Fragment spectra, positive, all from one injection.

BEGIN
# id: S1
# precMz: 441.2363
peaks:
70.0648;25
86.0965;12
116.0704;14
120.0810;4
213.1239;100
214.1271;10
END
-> Likely formula C20H32N4O7 ([M+H]+, ion C20H33N4O7+). Class: Polypeptides. Confidence 0.89. Retention time: 4.4 min.
Chance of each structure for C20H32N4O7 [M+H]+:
  CCC(C)C(NC(=O)C(N)CC(=O)O)C(=O)N1CCCC1C(=O)N1CCCC1C(=O)O (in silico) 0.04
  CC(C)CC(N)C(=O)NC(CC(=O)O)C(=O)N1CCCC1C(=O)N1CCCC1C(=O)O (in silico) 0.03
  CC(C)CC(NC(=O)C(N)CC(=O)O)C(=O)N1CCCC1C(=O)N1CCCC1C(=O)O (in silico) 0.03
  something else 0.90
Fragment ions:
  m/z 70.0648 C4H8N+
  m/z 86.0965 C5H12N+
  m/z 116.0704 C5H10NO2+
  m/z 120.0810 C8H10N+
  m/z 213.1239 C10H17N2O3+

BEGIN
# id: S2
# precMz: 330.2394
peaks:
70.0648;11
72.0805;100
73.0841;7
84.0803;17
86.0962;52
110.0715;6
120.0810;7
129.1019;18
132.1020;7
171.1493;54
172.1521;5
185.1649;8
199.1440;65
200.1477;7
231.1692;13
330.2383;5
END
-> Likely formula C16H31N3O4 ([M+H]+, ion C16H32N3O4+). Confidence 0.97. Retention time: 4.9 min.
Chance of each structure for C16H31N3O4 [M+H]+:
  Val-Val-Leu, CC(C)CC(NC(=O)C(NC(=O)C(N)C(C)C)C(C)C)C(=O)O 0.29
  Val-Val-Ile, CCC(C)C(NC(=O)C(NC(=O)C(N)C(C)C)C(C)C)C(=O)O 0.18
  something else 0.53
Fragment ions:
  m/z 70.0648 C4H8N+
  m/z 72.0805 C4H10N+
  m/z 84.0803 C5H10N+
  m/z 86.0962 C5H12N+
  m/z 110.0715 C5H8N3+
  m/z 120.0810 C8H10N+
  m/z 129.1019 C6H13N2O+
  m/z 132.1020 C6H14NO2+ (C10H18N2O2 lost)
  m/z 171.1493 C9H19N2O+ (C7H13NO3 lost)
  m/z 185.1649 C10H21N2O+ (C6H11NO3 lost)
  m/z 199.1440 C10H19N2O2+ (C6H13NO2 lost)
  m/z 231.1692 C11H23N2O3+ (C5H9NO lost)
  m/z 330.2383 C16H32N3O4+ precursor

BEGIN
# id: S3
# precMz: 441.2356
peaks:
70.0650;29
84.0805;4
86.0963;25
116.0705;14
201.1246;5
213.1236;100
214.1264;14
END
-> Likely formula C20H32N4O7 ([M+H]+, ion C20H33N4O7+). Class: Polypeptides. Confidence 0.89. Retention time: 4.9 min.
Chance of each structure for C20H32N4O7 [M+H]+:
  CCC(C)C(NC(=O)C(N)CC(=O)O)C(=O)N1CCCC1C(=O)N1CCCC1C(=O)O (in silico) 0.04
  CC(C)CC(N)C(=O)NC(CC(=O)O)C(=O)N1CCCC1C(=O)N1CCCC1C(=O)O (in silico) 0.03
  CC(C)CC(NC(=O)C(N)CC(=O)O)C(=O)N1CCCC1C(=O)N1CCCC1C(=O)O (in silico) 0.03
  something else 0.90
Fragment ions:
  m/z 70.0650 C4H8N+
  m/z 84.0805 C5H10N+
  m/z 86.0963 C5H12N+
  m/z 116.0705 C5H10NO2+
  m/z 213.1236 C10H17N2O3+

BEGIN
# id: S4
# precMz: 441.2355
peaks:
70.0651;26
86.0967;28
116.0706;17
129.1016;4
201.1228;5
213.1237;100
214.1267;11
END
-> Likely formula C20H32N4O7 ([M+H]+, ion C20H33N4O7+). Class: Polypeptides. Confidence 0.89. Retention time: 4.9 min.
Chance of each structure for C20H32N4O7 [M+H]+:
  CCC(C)C(NC(=O)C(N)CC(=O)O)C(=O)N1CCCC1C(=O)N1CCCC1C(=O)O (in silico) 0.04
  CC(C)CC(N)C(=O)NC(CC(=O)O)C(=O)N1CCCC1C(=O)N1CCCC1C(=O)O (in silico) 0.03
  CC(C)CC(NC(=O)C(N)CC(=O)O)C(=O)N1CCCC1C(=O)N1CCCC1C(=O)O (in silico) 0.03
  something else 0.90
Fragment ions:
  m/z 70.0651 C4H8N+
  m/z 86.0967 C5H12N+
  m/z 116.0706 C5H10NO2+
  m/z 201.1228 C9H17N2O3+
  m/z 213.1237 C10H17N2O3+

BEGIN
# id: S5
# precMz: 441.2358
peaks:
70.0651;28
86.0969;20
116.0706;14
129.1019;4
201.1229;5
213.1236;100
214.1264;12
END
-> Likely formula C20H32N4O7 ([M+H]+, ion C20H33N4O7+). Class: Polypeptides. Confidence 0.89. Retention time: 5.0 min.
Chance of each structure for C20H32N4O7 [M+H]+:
  CCC(C)C(NC(=O)C(N)CC(=O)O)C(=O)N1CCCC1C(=O)N1CCCC1C(=O)O (in silico) 0.04
  CC(C)CC(N)C(=O)NC(CC(=O)O)C(=O)N1CCCC1C(=O)N1CCCC1C(=O)O (in silico) 0.03
  CC(C)CC(NC(=O)C(N)CC(=O)O)C(=O)N1CCCC1C(=O)N1CCCC1C(=O)O (in silico) 0.03
  something else 0.90
Fragment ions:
  m/z 70.0651 C4H8N+
  m/z 86.0969 C5H12N+
  m/z 116.0706 C5H10NO2+
  m/z 129.1019 C6H13N2O+
  m/z 201.1229 C9H17N2O3+
  m/z 213.1236 C10H17N2O3+

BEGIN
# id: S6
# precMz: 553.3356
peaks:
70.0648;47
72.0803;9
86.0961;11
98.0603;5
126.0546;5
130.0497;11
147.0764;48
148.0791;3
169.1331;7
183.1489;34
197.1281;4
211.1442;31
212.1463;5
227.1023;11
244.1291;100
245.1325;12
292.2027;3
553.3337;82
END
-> Tentatively CC(C)CC(N)C(=O)N1CCCC1C(=O)NC(C(=O)N1CCCC1C(=O)NC(CCC(N)=O)C(=O)O)C(C)C or a related isomer (C26H44N6O7, [M+H]+). Confidence 0.54. Retention time: 5.1 min.
Chance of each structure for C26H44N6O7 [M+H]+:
  CC(C)CC(N)C(=O)N1CCCC1C(=O)NC(C(=O)N1CCCC1C(=O)NC(CCC(N)=O)C(=O)O)C(C)C 0.54
  something else 0.46
Fragment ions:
  m/z 70.0648 C4H8N+
  m/z 72.0803 C4H10N+
  m/z 86.0961 C5H12N+
  m/z 98.0603 C5H8NO+
  m/z 126.0546 C6H8NO2+
  m/z 130.0497 C5H8NO3+
  m/z 147.0764 C5H11N2O3+
  m/z 169.1331 C9H17N2O+
  m/z 183.1489 C10H19N2O+
  m/z 197.1281 C10H17N2O2+
  m/z 211.1442 C11H19N2O2+
  m/z 227.1023 C10H15N2O4+
  m/z 244.1291 C10H18N3O4+
  m/z 553.3337 C26H45N6O7+ precursor

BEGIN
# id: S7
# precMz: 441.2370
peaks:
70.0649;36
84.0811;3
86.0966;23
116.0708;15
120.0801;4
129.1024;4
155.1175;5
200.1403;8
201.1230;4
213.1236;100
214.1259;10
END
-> Likely formula C20H32N4O7 ([M+H]+, ion C20H33N4O7+). Confidence 0.89. Retention time: 5.2 min.
Chance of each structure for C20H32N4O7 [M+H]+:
  CCC(C)C(NC(=O)C(N)CC(=O)O)C(=O)N1CCCC1C(=O)N1CCCC1C(=O)O (in silico) 0.04
  CC(C)CC(N)C(=O)NC(CC(=O)O)C(=O)N1CCCC1C(=O)N1CCCC1C(=O)O (in silico) 0.03
  CC(C)CC(NC(=O)C(N)CC(=O)O)C(=O)N1CCCC1C(=O)N1CCCC1C(=O)O (in silico) 0.03
  something else 0.90
Fragment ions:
  m/z 70.0649 C4H8N+
  m/z 86.0966 C5H12N+
  m/z 116.0708 C5H10NO2+
  m/z 120.0801 C8H10N+
  m/z 129.1024 C6H13N2O+
  m/z 155.1175 C8H15N2O+
  m/z 213.1236 C10H17N2O3+

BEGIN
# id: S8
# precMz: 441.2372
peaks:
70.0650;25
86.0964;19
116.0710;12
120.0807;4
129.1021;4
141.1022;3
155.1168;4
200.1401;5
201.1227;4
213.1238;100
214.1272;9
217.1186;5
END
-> Likely formula C20H32N4O7 ([M+H]+, ion C20H33N4O7+). Class: Polypeptides. Confidence 0.89. Retention time: 5.2 min.
Chance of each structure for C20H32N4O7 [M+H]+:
  CCC(C)C(NC(=O)C(N)CC(=O)O)C(=O)N1CCCC1C(=O)N1CCCC1C(=O)O (in silico) 0.04
  CC(C)CC(N)C(=O)NC(CC(=O)O)C(=O)N1CCCC1C(=O)N1CCCC1C(=O)O (in silico) 0.03
  CC(C)CC(NC(=O)C(N)CC(=O)O)C(=O)N1CCCC1C(=O)N1CCCC1C(=O)O (in silico) 0.03
  something else 0.90
Fragment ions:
  m/z 70.0650 C4H8N+
  m/z 86.0964 C5H12N+
  m/z 116.0710 C5H10NO2+
  m/z 120.0807 C8H10N+
  m/z 129.1021 C6H13N2O+
  m/z 200.1401 C9H18N3O2+
  m/z 201.1227 C9H17N2O3+
  m/z 213.1238 C10H17N2O3+
  m/z 217.1186 C9H17N2O4+

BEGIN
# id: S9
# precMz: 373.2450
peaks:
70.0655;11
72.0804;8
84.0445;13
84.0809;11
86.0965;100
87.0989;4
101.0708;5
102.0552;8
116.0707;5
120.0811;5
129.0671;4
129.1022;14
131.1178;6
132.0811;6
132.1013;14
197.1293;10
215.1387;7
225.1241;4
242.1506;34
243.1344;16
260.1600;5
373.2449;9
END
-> Tentatively Gln-Leu-Ile, CCC(C)C(NC(=O)C(CC(C)C)NC(=O)C(N)CCC(N)=O)C(=O)O or a related isomer (C17H32N4O5, [M+H]+). Class: Carboxylic acids and derivatives. Confidence 0.51. Retention time: 5.4 min.
Fragment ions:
  m/z 70.0655 C4H8N+
  m/z 72.0804 C4H10N+
  m/z 84.0445 C4H6NO+
  m/z 84.0809 C5H10N+
  m/z 86.0965 C5H12N+
  m/z 101.0708 C4H9N2O+
  m/z 102.0552 C4H8NO2+
  m/z 116.0707 C5H10NO2+
  m/z 120.0811 C8H10N+
  m/z 129.1022 C6H13N2O+
  m/z 131.1178 C6H15N2O+
  m/z 132.0811 C9H10N+
  m/z 132.1013 C6H14NO2+
  m/z 197.1293 C10H17N2O2+ (C7H16N2O3 lost)
  m/z 215.1387 C10H19N2O3+ (C7H14N2O2 lost)
  m/z 225.1241 C11H17N2O3+ (C6H16N2O2 lost)
  m/z 242.1506 C11H20N3O3+ (C6H13NO2 lost)
  m/z 243.1344 C11H19N2O4+ (C6H14N2O lost)
  m/z 260.1600 C11H22N3O4+ (C6H11NO lost)
  m/z 373.2449 C17H33N4O5+ precursor

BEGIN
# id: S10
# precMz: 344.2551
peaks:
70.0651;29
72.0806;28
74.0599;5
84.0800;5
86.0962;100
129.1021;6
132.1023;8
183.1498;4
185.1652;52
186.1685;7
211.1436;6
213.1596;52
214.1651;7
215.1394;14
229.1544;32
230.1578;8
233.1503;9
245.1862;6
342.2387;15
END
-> Tentatively Val-Leu-Ile, CCC(C)C(NC(=O)C(CC(C)C)NC(=O)C(N)C(C)C)C(=O)O or a related isomer (C17H33N3O4, [M+H]+). Confidence 0.51. Retention time: 5.5 min.
Chance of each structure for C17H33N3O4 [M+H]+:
  Val-Ile-Ile, CCC(C)C(NC(=O)C(NC(=O)C(N)C(C)C)C(C)CC)C(=O)O 0.06
  Val-Ile-Leu, CCC(C)C(NC(=O)C(N)C(C)C)C(=O)NC(CC(C)C)C(=O)O 0.04
  Val-Leu-Ile, CCC(C)C(NC(=O)C(CC(C)C)NC(=O)C(N)C(C)C)C(=O)O 0.03
  something else 0.87
Fragment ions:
  m/z 70.0651 C4H8N+
  m/z 72.0806 C4H10N+
  m/z 74.0599 C3H8NO+
  m/z 84.0800 C5H10N+
  m/z 86.0962 C5H12N+
  m/z 129.1021 C6H13N2O+
  m/z 132.1023 C6H14NO2+
  m/z 183.1498 C10H19N2O+ (C7H15NO3 lost)
  m/z 185.1652 C10H21N2O+ (C7H13NO3 lost)
  m/z 211.1436 C11H19N2O2+ (C6H15NO2 lost)
  m/z 213.1596 C11H21N2O2+ (C6H13NO2 lost)
  m/z 215.1394 C10H19N2O3+ (C7H15NO lost)
  m/z 229.1544 C11H21N2O3+ (C6H13NO lost)
  m/z 233.1503 C10H21N2O4+ (C7H13N lost)
  m/z 245.1862 C12H25N2O3+ (C5H9NO lost)

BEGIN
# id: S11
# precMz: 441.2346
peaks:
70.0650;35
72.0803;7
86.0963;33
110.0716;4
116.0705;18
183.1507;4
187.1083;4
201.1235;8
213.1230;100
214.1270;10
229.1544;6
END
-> Likely formula C20H32N4O7 ([M+H]+, ion C20H33N4O7+). Confidence 0.88. Retention time: 5.5 min.
Chance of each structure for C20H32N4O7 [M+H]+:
  CCC(C)C(NC(=O)C(N)CC(=O)O)C(=O)N1CCCC1C(=O)N1CCCC1C(=O)O (in silico) 0.04
  CC(C)CC(N)C(=O)NC(CC(=O)O)C(=O)N1CCCC1C(=O)N1CCCC1C(=O)O (in silico) 0.03
  CC(C)CC(NC(=O)C(N)CC(=O)O)C(=O)N1CCCC1C(=O)N1CCCC1C(=O)O (in silico) 0.03
  something else 0.90
Fragment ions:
  m/z 70.0650 C4H8N+
  m/z 72.0803 C4H10N+
  m/z 86.0963 C5H12N+
  m/z 116.0705 C5H10NO2+
  m/z 201.1235 C9H17N2O3+
  m/z 213.1230 C10H17N2O3+
  m/z 229.1544 C11H21N2O3+

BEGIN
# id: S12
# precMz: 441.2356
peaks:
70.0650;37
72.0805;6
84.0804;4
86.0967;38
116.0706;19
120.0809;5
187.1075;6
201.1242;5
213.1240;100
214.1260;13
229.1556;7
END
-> Likely formula C20H32N4O7 ([M+H]+, ion C20H33N4O7+). Confidence 0.88. Retention time: 5.6 min.
Chance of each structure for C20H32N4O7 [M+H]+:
  CCC(C)C(NC(=O)C(N)CC(=O)O)C(=O)N1CCCC1C(=O)N1CCCC1C(=O)O (in silico) 0.04
  CC(C)CC(N)C(=O)NC(CC(=O)O)C(=O)N1CCCC1C(=O)N1CCCC1C(=O)O (in silico) 0.03
  CC(C)CC(NC(=O)C(N)CC(=O)O)C(=O)N1CCCC1C(=O)N1CCCC1C(=O)O (in silico) 0.03
  something else 0.90
Fragment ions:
  m/z 70.0650 C4H8N+
  m/z 72.0805 C4H10N+
  m/z 84.0804 C5H10N+
  m/z 86.0967 C5H12N+
  m/z 116.0706 C5H10NO2+
  m/z 120.0809 C8H10N+
  m/z 187.1075 C8H15N2O3+
  m/z 201.1242 C9H17N2O3+
  m/z 213.1240 C10H17N2O3+
  m/z 229.1556 C11H21N2O3+

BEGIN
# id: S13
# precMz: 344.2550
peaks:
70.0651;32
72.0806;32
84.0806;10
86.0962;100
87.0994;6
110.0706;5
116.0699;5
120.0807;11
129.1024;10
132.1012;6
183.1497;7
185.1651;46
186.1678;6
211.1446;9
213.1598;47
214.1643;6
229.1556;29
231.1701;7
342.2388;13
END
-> Tentatively Val-Leu-Ile, CCC(C)C(NC(=O)C(CC(C)C)NC(=O)C(N)C(C)C)C(=O)O or a related isomer (C17H33N3O4, [M+H]+). Confidence 0.51. Retention time: 5.7 min.
Chance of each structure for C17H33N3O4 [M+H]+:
  Val-Ile-Ile, CCC(C)C(NC(=O)C(NC(=O)C(N)C(C)C)C(C)CC)C(=O)O 0.06
  Val-Ile-Leu, CCC(C)C(NC(=O)C(N)C(C)C)C(=O)NC(CC(C)C)C(=O)O 0.04
  Val-Leu-Ile, CCC(C)C(NC(=O)C(CC(C)C)NC(=O)C(N)C(C)C)C(=O)O 0.03
  something else 0.87
Fragment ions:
  m/z 70.0651 C4H8N+
  m/z 72.0806 C4H10N+
  m/z 84.0806 C5H10N+
  m/z 86.0962 C5H12N+
  m/z 110.0706 C5H8N3+
  m/z 116.0699 C5H10NO2+
  m/z 120.0807 C8H10N+
  m/z 129.1024 C6H13N2O+
  m/z 132.1012 C6H14NO2+
  m/z 183.1497 C10H19N2O+ (C7H15NO3 lost)
  m/z 185.1651 C10H21N2O+ (C7H13NO3 lost)
  m/z 211.1446 C11H19N2O2+ (C6H15NO2 lost)
  m/z 213.1598 C11H21N2O2+ (C6H13NO2 lost)
  m/z 229.1556 C11H21N2O3+ (C6H13NO lost)
  m/z 231.1701 C11H23N2O3+ (C6H11NO lost)

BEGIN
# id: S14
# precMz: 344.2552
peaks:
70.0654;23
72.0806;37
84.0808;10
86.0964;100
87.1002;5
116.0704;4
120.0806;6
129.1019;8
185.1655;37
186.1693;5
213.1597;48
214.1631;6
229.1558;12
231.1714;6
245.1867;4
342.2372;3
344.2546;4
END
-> Tentatively Val-Leu-Ile, CCC(C)C(NC(=O)C(CC(C)C)NC(=O)C(N)C(C)C)C(=O)O or a related isomer (C17H33N3O4, [M+H]+). Confidence 0.51. Retention time: 5.8 min.
Chance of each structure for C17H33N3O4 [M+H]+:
  Val-Ile-Ile, CCC(C)C(NC(=O)C(NC(=O)C(N)C(C)C)C(C)CC)C(=O)O 0.06
  Val-Ile-Leu, CCC(C)C(NC(=O)C(N)C(C)C)C(=O)NC(CC(C)C)C(=O)O 0.04
  Val-Leu-Ile, CCC(C)C(NC(=O)C(CC(C)C)NC(=O)C(N)C(C)C)C(=O)O 0.03
  something else 0.87
Fragment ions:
  m/z 70.0654 C4H8N+
  m/z 72.0806 C4H10N+
  m/z 84.0808 C5H10N+
  m/z 86.0964 C5H12N+
  m/z 116.0704 C5H10NO2+
  m/z 120.0806 C8H10N+
  m/z 129.1019 C6H13N2O+
  m/z 185.1655 C10H21N2O+ (C7H13NO3 lost)
  m/z 213.1597 C11H21N2O2+ (C6H13NO2 lost)
  m/z 231.1714 C11H23N2O3+ (C6H11NO lost)
  m/z 245.1867 C12H25N2O3+ (C5H9NO lost)
  m/z 344.2546 C17H34N3O4+ precursor

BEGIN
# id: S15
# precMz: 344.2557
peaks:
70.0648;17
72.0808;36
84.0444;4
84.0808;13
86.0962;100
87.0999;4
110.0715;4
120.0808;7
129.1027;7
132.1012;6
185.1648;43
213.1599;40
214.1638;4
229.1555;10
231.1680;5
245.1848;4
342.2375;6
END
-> Tentatively Val-Leu-Ile, CCC(C)C(NC(=O)C(CC(C)C)NC(=O)C(N)C(C)C)C(=O)O or a related isomer (C17H33N3O4, [M+H]+). Class: Polypeptides. Confidence 0.51. Retention time: 5.8 min.
Chance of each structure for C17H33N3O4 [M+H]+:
  Val-Ile-Ile, CCC(C)C(NC(=O)C(NC(=O)C(N)C(C)C)C(C)CC)C(=O)O 0.06
  Val-Ile-Leu, CCC(C)C(NC(=O)C(N)C(C)C)C(=O)NC(CC(C)C)C(=O)O 0.04
  Val-Leu-Ile, CCC(C)C(NC(=O)C(CC(C)C)NC(=O)C(N)C(C)C)C(=O)O 0.03
  something else 0.87
Fragment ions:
  m/z 70.0648 C4H8N+
  m/z 72.0808 C4H10N+
  m/z 84.0808 C5H10N+
  m/z 86.0962 C5H12N+
  m/z 120.0808 C8H10N+
  m/z 129.1027 C6H13N2O+
  m/z 132.1012 C6H14NO2+
  m/z 185.1648 C10H21N2O+ (C7H13NO3 lost)
  m/z 213.1599 C11H21N2O2+ (C6H13NO2 lost)
  m/z 229.1555 C11H21N2O3+ (C6H13NO lost)

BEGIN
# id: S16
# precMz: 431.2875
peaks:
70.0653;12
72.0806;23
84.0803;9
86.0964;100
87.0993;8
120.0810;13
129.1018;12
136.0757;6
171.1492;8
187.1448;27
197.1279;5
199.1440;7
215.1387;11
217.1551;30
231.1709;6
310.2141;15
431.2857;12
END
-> Ion formula probably C20H39N4O6+. Confidence 0.58. Retention time: 6.0 min.
Fragment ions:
  m/z 70.0653 C4H8N+
  m/z 72.0806 C4H10N+
  m/z 84.0803 C5H10N+
  m/z 86.0964 C5H12N+
  m/z 120.0810 C8H10N+
  m/z 129.1018 C6H13N2O+
  m/z 136.0757 C8H10NO+
  m/z 171.1492 C9H19N2O+
  m/z 187.1448 C9H19N2O2+
  m/z 197.1279 C10H17N2O2+
  m/z 199.1440 C10H19N2O2+
  m/z 215.1387 C10H19N2O3+
  m/z 217.1551 C10H21N2O3+
  m/z 231.1709 C11H23N2O3+
  m/z 431.2857 C20H39N4O6+ precursor

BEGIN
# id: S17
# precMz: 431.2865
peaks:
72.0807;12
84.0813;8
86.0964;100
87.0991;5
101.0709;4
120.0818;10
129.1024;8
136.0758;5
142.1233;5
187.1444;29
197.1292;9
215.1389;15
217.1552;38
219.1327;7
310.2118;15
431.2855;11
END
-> Ion formula probably C20H39N4O6+. Confidence 0.58. Retention time: 6.0 min.
Fragment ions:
  m/z 72.0807 C4H10N+
  m/z 84.0813 C5H10N+
  m/z 86.0964 C5H12N+
  m/z 101.0709 C4H9N2O+
  m/z 129.1024 C6H13N2O+
  m/z 136.0758 C8H10NO+
  m/z 142.1233 C8H16NO+
  m/z 187.1444 C9H19N2O2+
  m/z 197.1292 C10H17N2O2+
  m/z 215.1389 C10H19N2O3+
  m/z 217.1552 C10H21N2O3+
  m/z 219.1327 C9H19N2O4+
  m/z 310.2118 C16H28N3O3+ (C4H11NO3 lost)
  m/z 431.2855 C20H39N4O6+ precursor

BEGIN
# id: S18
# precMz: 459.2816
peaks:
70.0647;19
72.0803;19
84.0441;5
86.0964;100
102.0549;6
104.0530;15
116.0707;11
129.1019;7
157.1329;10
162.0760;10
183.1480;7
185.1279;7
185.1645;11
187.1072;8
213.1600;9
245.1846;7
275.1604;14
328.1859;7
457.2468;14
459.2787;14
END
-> Likely formula C21H38N4O7 ([M+H]+, ion C21H39N4O7+). This scan alone may not settle the call. Confidence 0.91. Retention time: 6.1 min.
Fragment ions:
  m/z 70.0647 C4H8N+
  m/z 72.0803 C4H10N+
  m/z 84.0441 C4H6NO+
  m/z 86.0964 C5H12N+
  m/z 102.0549 C4H8NO2+
  m/z 116.0707 C5H10NO2+
  m/z 129.1019 C6H13N2O+
  m/z 157.1329 C8H17N2O+
  m/z 162.0760 C6H12NO4+
  m/z 185.1279 C9H17N2O2+
  m/z 185.1645 C10H21N2O+
  m/z 187.1072 C8H15N2O3+
  m/z 213.1600 C11H21N2O2+
  m/z 245.1846 C12H25N2O3+
  m/z 275.1604 C12H23N2O5+ (C9H16N2O2 lost)
  m/z 328.1859 C15H26N3O5+ (C6H13NO2 lost)
  m/z 459.2787 C21H39N4O7+ precursor

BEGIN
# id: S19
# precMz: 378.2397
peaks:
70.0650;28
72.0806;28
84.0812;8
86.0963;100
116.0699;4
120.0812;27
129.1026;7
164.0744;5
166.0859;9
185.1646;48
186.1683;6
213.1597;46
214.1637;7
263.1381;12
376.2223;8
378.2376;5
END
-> Tentatively Leu-Val-Phe, CC(C)CC(N)C(=O)NC(C(=O)NC(Cc1ccccc1)C(=O)O)C(C)C or a related isomer (C20H31N3O4, [M+H]+). Class: Polypeptides. Confidence 0.52. Retention time: 6.1 min.
Chance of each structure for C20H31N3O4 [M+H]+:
  Leu-Val-Phe, CC(C)CC(N)C(=O)NC(C(=O)NC(Cc1ccccc1)C(=O)O)C(C)C 0.18
  Ile-Val-Phe, CCC(C)C(N)C(=O)NC(C(=O)NC(Cc1ccccc1)C(=O)O)C(C)C 0.09
  Val-Ile-Phe, CCC(C)C(NC(=O)C(N)C(C)C)C(=O)NC(Cc1ccccc1)C(=O)O 0.03
  something else 0.70
Fragment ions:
  m/z 70.0650 C4H8N+
  m/z 72.0806 C4H10N+
  m/z 84.0812 C5H10N+
  m/z 86.0963 C5H12N+
  m/z 116.0699 C5H10NO2+
  m/z 120.0812 C8H10N+
  m/z 129.1026 C6H13N2O+
  m/z 166.0859 C9H12NO2+
  m/z 185.1646 C10H21N2O+ (C10H11NO3 lost)
  m/z 213.1597 C11H21N2O2+ (C9H11NO2 lost)
  m/z 263.1381 C14H19N2O3+ (C6H13NO lost)
  m/z 378.2376 C20H32N3O4+ precursor

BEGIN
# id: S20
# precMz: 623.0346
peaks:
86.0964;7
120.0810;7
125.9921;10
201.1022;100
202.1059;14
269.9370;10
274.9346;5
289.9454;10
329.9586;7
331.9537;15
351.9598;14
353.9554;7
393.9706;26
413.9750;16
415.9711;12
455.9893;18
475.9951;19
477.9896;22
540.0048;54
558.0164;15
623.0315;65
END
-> By mass alone: 120.0810 C8H10N+, 86.0964 C5H12N+. Formula: undetermined. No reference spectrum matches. Retention time: 6.2 min.

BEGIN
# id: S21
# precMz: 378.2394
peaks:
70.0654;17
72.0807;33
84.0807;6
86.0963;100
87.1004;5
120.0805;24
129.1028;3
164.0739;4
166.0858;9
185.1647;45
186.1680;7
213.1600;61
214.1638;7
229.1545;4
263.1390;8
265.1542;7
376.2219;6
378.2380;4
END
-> Tentatively Leu-Val-Phe, CC(C)CC(N)C(=O)NC(C(=O)NC(Cc1ccccc1)C(=O)O)C(C)C or a related isomer (C20H31N3O4, [M+H]+). Class: Polypeptides. Confidence 0.52. Retention time: 6.2 min.
Chance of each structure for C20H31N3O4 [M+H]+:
  Leu-Val-Phe, CC(C)CC(N)C(=O)NC(C(=O)NC(Cc1ccccc1)C(=O)O)C(C)C 0.18
  Ile-Val-Phe, CCC(C)C(N)C(=O)NC(C(=O)NC(Cc1ccccc1)C(=O)O)C(C)C 0.09
  Val-Ile-Phe, CCC(C)C(NC(=O)C(N)C(C)C)C(=O)NC(Cc1ccccc1)C(=O)O 0.03
  something else 0.70
Fragment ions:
  m/z 70.0654 C4H8N+
  m/z 72.0807 C4H10N+
  m/z 84.0807 C5H10N+
  m/z 86.0963 C5H12N+
  m/z 120.0805 C8H10N+
  m/z 166.0858 C9H12NO2+
  m/z 185.1647 C10H21N2O+ (C10H11NO3 lost)
  m/z 213.1600 C11H21N2O2+ (C9H11NO2 lost)
  m/z 229.1545 C11H21N2O3+ (C9H11NO lost)
  m/z 263.1390 C14H19N2O3+ (C6H13NO lost)
  m/z 265.1542 C14H21N2O3+ (C6H11NO lost)
  m/z 378.2380 C20H32N3O4+ precursor

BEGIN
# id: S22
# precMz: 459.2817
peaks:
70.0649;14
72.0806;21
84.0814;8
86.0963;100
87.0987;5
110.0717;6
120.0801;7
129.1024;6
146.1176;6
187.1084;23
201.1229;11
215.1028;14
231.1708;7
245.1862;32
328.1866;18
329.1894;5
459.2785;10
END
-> Tentatively CCC(C)C(N)C(=O)NC(CC(C)C)C(=O)NC(CC(=O)O)C(=O)NC(C(=O)O)C(C)C or a related isomer (C21H38N4O7, [M+H]+). Confidence 0.52. Retention time: 6.2 min.
Fragment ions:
  m/z 70.0649 C4H8N+
  m/z 72.0806 C4H10N+
  m/z 84.0814 C5H10N+
  m/z 86.0963 C5H12N+
  m/z 110.0717 C5H8N3+
  m/z 120.0801 C8H10N+
  m/z 129.1024 C6H13N2O+
  m/z 146.1176 C7H16NO2+
  m/z 187.1084 C8H15N2O3+
  m/z 201.1229 C9H17N2O3+
  m/z 215.1028 C9H15N2O4+
  m/z 231.1708 C11H23N2O3+
  m/z 245.1862 C12H25N2O3+
  m/z 328.1866 C15H26N3O5+ (C6H13NO2 lost)
  m/z 459.2785 C21H39N4O7+ precursor

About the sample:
Source: Vibrio coralliilyticus
MS platform: impact II
Extract: dried (lyophilized) material
Material: bacterial culture from coral isolate
Accession: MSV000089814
